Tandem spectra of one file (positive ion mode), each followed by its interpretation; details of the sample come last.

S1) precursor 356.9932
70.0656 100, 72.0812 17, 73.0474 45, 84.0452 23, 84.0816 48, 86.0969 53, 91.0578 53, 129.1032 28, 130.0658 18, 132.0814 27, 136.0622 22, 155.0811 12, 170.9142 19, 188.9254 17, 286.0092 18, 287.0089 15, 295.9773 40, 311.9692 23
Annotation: Low-mass fragments fit 136.0622 C5H6N5+, 132.0814 C9H10N+, 130.0658 C9H8N+, 129.1032 C6H13N2O+, 86.0969 C5H12N+, 84.0816 C5H10N+, 84.0452 C4H6NO+, 72.0812 C4H10N+, 70.0656 C4H8N+. Often a marker: 136.0622 (protonated adenine), 130.0658 (indole methylene), 86.0969 (leucine or isoleucine immonium); isomers are possible. No confident formula. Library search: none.

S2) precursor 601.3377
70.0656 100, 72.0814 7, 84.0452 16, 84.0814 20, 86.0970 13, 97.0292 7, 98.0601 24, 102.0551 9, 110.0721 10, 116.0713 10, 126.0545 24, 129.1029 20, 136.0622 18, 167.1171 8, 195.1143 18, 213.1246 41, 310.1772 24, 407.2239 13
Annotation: Low-mass fragments fit 136.0622 C5H6N5+, 129.1029 C6H13N2O+, 116.0713 C5H10NO2+, 110.0721 C5H8N3+, 102.0551 C4H8NO2+, 98.0601 C5H8NO+, 97.0292 C5H5O2+, 86.0970 C5H12N+, 84.0814 C5H10N+, 84.0452 C4H6NO+, 72.0814 C4H10N+, 70.0656 C4H8N+. Often a marker: 136.0622 (protonated adenine), 84.0814 (lysine or pipecolate immonium), 84.0452 (glutamate or glutamine fragment); isomers are possible. Candidate ion formulas, none certain: C35H45N4O5+ 0.16. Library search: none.

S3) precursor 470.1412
60.0450 5 C2H6NO+, 70.0658 84 C4H8N+, 72.0813 16 C4H10N+, 84.0454 15 C4H6NO+, 84.0810 34 C5H10N+, 86.0971 19 C5H12N+, 102.0551 7 C4H8NO2+, 110.0722 20 C5H8N3+, 120.0451 24 C7H6NO+, 120.0815 7 C8H10N+, 129.1019 31 C6H13N2O+, 130.0503 7 C5H8NO3+, 136.0622 14 C5H6N5+, 136.0758 8 C8H10NO+, 176.0578 34 C7H6N5O+, 295.0950 100 C14H11N6O2+ loss of C6H9NO5, 296.0986 8, 313.1028 23 C11H15N5O6+•
Annotation: C20H20N7O7+; most likely C20H19N7O7 as [M+H]+. No structure assigned.
Possible structures for C20H19N7O7 [M+H]+ (probability): N=c1nc(O)c2nc(CN(C=O)c3ccc(C(=O)NC(CCC(=O)O)C(=O)O)cc3)cnc2[nH]1, p=0.10 | not listed, p=0.90

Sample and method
Organism listed for the study: Rattus norvegicus
Mass spectrometer: Thermo Q Exactive HF-X Orbitrap
Method: positive ion mode, reversed phase HSS T3
Sample: chromatography: Reversed phase; ACQUITY UPLC HSS T3 (100 x 2.1mm,1.8um); material: Rat H9C2 cell line
Study: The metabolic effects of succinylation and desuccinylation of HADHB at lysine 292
